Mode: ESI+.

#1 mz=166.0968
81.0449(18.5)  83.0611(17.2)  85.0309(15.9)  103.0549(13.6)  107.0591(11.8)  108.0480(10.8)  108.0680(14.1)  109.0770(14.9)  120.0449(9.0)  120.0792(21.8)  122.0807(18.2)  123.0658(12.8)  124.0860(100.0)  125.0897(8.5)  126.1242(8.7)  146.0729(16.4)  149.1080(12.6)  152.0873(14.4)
Best ion formula, uncertain: C8H12N3O+. A better scan would help confirm this. Eluted at 827 s.

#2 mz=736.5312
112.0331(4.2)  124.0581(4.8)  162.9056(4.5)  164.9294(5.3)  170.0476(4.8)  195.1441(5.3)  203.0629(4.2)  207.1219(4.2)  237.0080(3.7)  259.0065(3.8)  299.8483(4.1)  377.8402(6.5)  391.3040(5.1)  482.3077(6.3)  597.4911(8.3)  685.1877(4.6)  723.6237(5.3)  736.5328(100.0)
Best ion formula, uncertain: C40H75NNaO9+. Another ion of the same compound would help confirm this. Eluted at 750 s.

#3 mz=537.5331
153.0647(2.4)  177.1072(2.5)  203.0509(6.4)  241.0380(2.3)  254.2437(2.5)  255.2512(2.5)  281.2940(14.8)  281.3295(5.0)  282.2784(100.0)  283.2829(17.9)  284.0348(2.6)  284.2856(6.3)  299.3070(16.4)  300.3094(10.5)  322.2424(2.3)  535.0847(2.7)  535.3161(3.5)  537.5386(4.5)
[M+H]+ of C34H68N2O2; a weak lead is N-[2-(hexadecanoylamino)ethyl]hexadecanamide, CCCCCCCCCCCCCCCC(=O)NCCNC(=O)CCCCCCCCCCCCCCC or something close to it. A better scan would help confirm this. Estimated probability 0.70. Eluted at 762 s.
Fragment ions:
- 281.2940: C18H37N2+
- 282.2784: C18H36NO+
- 537.5386: precursor
Ranked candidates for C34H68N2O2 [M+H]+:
- 0.70 N-[2-(hexadecanoylamino)ethyl]hexadecanamide, CCCCCCCCCCCCCCCC(=O)NCCNC(=O)CCCCCCCCCCCCCCC
- 0.30 other

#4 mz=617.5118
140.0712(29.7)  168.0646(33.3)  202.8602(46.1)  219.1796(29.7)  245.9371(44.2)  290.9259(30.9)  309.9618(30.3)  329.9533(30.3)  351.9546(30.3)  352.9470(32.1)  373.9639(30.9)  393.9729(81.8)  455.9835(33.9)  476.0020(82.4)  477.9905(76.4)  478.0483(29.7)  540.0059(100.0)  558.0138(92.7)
Reads as inorganic or metal-containing ion. Estimated probability 0.65. Eluted at 772 s.

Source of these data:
Source: Solanum tuberosum
Mass spectrometer: maXis Impact
Preparation in this study: Potato samples processed by six cooking methods, extracted, 5 ul injected on C18 reversed-phase UHPLC, Bruker maXis Impact, positive-mode LC-MS/MS.
Study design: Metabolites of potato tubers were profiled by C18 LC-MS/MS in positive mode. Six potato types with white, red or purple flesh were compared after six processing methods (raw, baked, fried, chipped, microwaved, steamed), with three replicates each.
Flesh color: White
Material: potato tuber
Strain: Atlantic
Method: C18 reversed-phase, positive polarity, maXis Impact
Treatment: Steamed
Study: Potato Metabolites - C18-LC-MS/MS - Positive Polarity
